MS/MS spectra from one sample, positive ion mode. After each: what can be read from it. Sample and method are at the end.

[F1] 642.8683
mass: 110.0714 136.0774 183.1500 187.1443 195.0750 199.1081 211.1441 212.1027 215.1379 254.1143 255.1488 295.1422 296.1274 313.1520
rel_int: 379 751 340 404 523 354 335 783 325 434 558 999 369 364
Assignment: Unassigned. Retention 2.0 min.

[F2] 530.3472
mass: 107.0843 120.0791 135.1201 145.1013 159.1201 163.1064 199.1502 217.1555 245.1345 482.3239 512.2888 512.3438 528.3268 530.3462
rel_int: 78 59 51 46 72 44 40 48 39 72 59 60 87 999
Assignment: Best ion formula, uncertain: C29H49NNaO6+. Another ion of the same compound would help confirm this. Retention 2.4 min.

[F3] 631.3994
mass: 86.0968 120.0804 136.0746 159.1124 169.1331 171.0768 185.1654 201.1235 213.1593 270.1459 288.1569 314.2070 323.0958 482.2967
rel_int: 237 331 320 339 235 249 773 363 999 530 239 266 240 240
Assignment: Likely formula C29H54N6O9 ([M+H]+, ion C29H55N6O9+). (p = 0.77). Retention 2.0 min.

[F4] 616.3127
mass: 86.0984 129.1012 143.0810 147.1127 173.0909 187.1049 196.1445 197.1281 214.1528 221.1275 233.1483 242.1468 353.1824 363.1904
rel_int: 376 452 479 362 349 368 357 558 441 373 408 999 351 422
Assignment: Low-mass fragments fit 143.0810 C6H11N2O2+. Retention 1.8 min.

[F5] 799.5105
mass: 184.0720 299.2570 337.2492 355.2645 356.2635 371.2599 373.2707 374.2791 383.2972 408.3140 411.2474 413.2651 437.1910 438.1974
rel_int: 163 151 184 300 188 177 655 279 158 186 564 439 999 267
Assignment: Ion formula C48H72NaO8+; adduct and structure open. A better scan would help confirm this. (p = 0.91). Retention 3.1 min.

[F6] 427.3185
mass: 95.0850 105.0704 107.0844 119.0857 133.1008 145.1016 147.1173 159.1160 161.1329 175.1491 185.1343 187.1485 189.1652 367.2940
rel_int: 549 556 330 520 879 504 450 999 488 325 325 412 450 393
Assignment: Fragments: 159.1160 C12H15+, 133.1008 C10H13+, 105.0704 C8H9+, 95.0850 C7H11+. Best ion formula, uncertain: C28H43O3+. (p = 0.76). Retention 3.2 min.

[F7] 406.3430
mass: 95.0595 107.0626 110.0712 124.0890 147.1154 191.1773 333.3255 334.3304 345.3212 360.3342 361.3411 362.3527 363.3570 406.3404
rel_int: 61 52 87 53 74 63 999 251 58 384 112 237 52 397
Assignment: Mass differences fit CO2 to 362.3527. Low-mass fragments fit 95.0595 C5H7N2+. Retention 3.4 min.

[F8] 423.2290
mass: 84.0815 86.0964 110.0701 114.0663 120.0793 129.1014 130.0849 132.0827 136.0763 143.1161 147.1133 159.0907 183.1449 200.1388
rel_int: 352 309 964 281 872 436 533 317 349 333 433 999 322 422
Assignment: Low-mass fragments fit 159.0907 C10H11N2+, 136.0763 C8H10NO+, 86.0964 C5H12N+, 84.0815 C5H10N+. Retention 1.9 min.

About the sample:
Species: Mus musculus
Mass spectrometer: impact
Material: feces
Genotype: ApoE knockout
Study: ApoE-Knockout Mice Hypoxia Antibiotics
Accession: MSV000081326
